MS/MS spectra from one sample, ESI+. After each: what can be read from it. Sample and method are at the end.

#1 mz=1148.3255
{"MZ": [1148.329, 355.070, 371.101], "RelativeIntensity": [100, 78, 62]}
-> Reads as siloxane background ion. This scan alone may not settle the call.

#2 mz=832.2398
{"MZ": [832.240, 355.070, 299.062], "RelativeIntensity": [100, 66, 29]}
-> Reads as siloxane background ion. This scan alone may not settle the call.

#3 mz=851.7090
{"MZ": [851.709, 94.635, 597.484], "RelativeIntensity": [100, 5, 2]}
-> Ion formula probably C53H96NaO6+. This scan alone may not settle the call.

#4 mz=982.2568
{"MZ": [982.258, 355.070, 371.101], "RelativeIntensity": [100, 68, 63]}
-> Reads as siloxane background ion.

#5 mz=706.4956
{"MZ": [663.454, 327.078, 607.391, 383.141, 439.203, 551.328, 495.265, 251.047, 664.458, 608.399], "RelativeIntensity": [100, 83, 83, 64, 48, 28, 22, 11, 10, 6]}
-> Tentative formulas, best first: C44H69NO4P+ 0.16.

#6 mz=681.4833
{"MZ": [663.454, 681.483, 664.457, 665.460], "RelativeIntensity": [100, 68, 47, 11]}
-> [M+NH4]+ of C42H63O4P, probably Tris(2,4-di-tert-butylphenyl)phosphate, CC(C)(C)c1ccc(OP(=O)(Oc2ccc(C(C)(C)C)cc2C(C)(C)C)Oc2ccc(C(C)(C)C)cc2C(C)(C)C)c(C(C)(C)C)c1. The selected precursor is its M+1 isotope peak.

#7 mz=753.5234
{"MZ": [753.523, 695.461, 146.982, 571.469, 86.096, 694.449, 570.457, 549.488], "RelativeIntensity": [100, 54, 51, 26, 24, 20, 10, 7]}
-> [M+Na]+ of PC 32:2, C40H76NO8P. The selected precursor is its M+1 isotope peak.

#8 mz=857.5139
{"MZ": [283.019, 857.515, 575.503], "RelativeIntensity": [100, 63, 18], "label": ["C6H13NaO9P+", "C43H79NaO13P+ precursor", ""]}
-> Ion formula probably C43H79NaO13P+. Likely class: Glycerophospholipids.
